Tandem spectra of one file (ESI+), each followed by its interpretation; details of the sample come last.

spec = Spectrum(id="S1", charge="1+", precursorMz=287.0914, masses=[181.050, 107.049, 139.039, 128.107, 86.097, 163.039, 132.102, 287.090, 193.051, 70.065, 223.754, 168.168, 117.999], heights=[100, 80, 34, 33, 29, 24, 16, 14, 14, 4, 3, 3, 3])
Small ions: 139.039 C7H7O3+, 132.102 C6H14NO2+, 128.107 C7H14NO+, 107.049 C7H7O+, 86.097 C5H12N+. Retention time: 362 s.

spec = Spectrum(id="S2", charge="1+", precursorMz=344.1809, masses=[201.124, 86.097, 72.081, 187.108, 215.103, 229.118, 132.102, 183.113, 70.066, 142.087, 156.102, 141.103, 88.040, 169.097], heights=[100, 65, 48, 43, 20, 19, 14, 9, 9, 8, 8, 8, 7, 7], label=["C9H17N2O3+", "C5H12N+", "C4H10N+", "C8H15N2O3+", "C9H15N2O4+", "C10H17N2O4+", "C6H14NO2+", "C9H15N2O2+", "C4H8N+", "C7H12NO2+", "C8H14NO2+", "C7H13N2O+", "C3H6NO2+", "C8H13N2O2+"])
Tentative composition C15H26N3O6+. Retention time: 140 s.

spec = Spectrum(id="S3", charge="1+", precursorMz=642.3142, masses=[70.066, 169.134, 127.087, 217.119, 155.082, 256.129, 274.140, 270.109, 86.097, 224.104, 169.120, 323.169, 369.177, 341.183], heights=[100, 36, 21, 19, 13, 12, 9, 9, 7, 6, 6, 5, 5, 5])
Small ions: 169.134 C9H17N2O+, 155.082 C7H11N2O2+, 127.087 C6H11N2O+, 86.097 C5H12N+, 70.066 C4H8N+. Ranked ion formulas (unconfirmed): C32H44N5O9+ (score 0.09, explains 96%). Retention time: 128 s.

spec = Spectrum(id="S4", charge="1+", precursorMz=640.2992, masses=[86.097, 70.065, 185.165, 312.156, 266.150, 72.081, 201.124, 213.160, 102.055, 84.045, 229.155, 129.103, 84.081, 413.243], heights=[100, 71, 52, 43, 33, 32, 26, 22, 17, 11, 10, 9, 9, 8], label=["C5H12N+", "C4H8N+", "C10H21N2O+", "C14H22N3O5+", "C13H20N3O3+", "C4H10N+", "C9H17N2O3+", "C11H21N2O2+", "C4H8NO2+", "C4H6NO+", "C11H21N2O3+", "C6H13N2O+", "C5H10N+", ""])
Ion C25H47N5O12P+, likely [M+H]+ of C25H46N5O12P; structure open. Retention time: 270 s.

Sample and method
Source: Bacteroides thetaiotaomicron
Instrument: Q Exactive
Preparation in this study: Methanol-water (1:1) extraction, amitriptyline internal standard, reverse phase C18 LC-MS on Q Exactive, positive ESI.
Treatment: phloretin
Method: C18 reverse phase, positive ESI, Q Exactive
Dose: 50 uL
Strain: VPI-5482
Setting: anaerobic
Extract: methanol-water (1:1)
Medium: diluted BHI
Time: 6 h
Material: culture supernatant
Project: Bacteroides thetaiotaomicron
Repository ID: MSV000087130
